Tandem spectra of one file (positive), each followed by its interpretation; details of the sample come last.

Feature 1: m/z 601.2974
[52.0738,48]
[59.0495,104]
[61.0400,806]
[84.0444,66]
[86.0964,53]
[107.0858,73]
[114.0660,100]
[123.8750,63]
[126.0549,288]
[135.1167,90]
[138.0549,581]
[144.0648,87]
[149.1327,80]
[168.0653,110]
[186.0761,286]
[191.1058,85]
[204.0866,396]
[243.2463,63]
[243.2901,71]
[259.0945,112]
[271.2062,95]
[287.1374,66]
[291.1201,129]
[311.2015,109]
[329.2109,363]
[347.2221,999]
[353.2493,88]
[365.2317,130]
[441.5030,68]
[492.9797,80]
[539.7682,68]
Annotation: Small ions: 149.1327 C11H17+, 144.0648 C6H10NO3+, 138.0549 C7H8NO2+, 135.1167 C10H15+, 126.0549 C6H8NO2+, 114.0660 C4H8N3O+, 107.0858 C8H11+, 86.0964 C5H12N+, 84.0444 C4H6NO+, 59.0495 C3H7O+. Candidate ion formulas, none certain: C28H45N2O12+ (score 0.14, explains 93%). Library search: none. Retention 3.8 min.

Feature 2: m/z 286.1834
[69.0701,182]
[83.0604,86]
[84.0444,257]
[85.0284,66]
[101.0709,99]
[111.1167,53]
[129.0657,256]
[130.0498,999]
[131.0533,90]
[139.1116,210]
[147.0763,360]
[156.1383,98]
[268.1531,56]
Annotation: Ion formula probably C14H25N2O4+. Class: Carboxylic acids and derivatives. The selected precursor is its M+1 isotope peak. Retention 3.8 min.

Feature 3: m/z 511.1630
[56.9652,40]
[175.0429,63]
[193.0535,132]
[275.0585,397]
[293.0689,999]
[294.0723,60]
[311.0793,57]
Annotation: Candidate ion formulas, none certain: C24H31O10S+ (score 0.15, explains 91%). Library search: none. Retention 3.8 min.

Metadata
Sample origin: Homo sapiens
MS platform: Q Exactive
Preparation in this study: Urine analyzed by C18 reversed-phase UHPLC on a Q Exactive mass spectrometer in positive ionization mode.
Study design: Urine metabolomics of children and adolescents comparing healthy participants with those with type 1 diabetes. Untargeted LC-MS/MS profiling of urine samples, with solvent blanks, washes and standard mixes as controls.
Sample: clinical group: healthy; material: urine; method: C18 RP-UHPLC positive mode, Q Exactive
Data set: SEED Grants - - Urine
MassIVE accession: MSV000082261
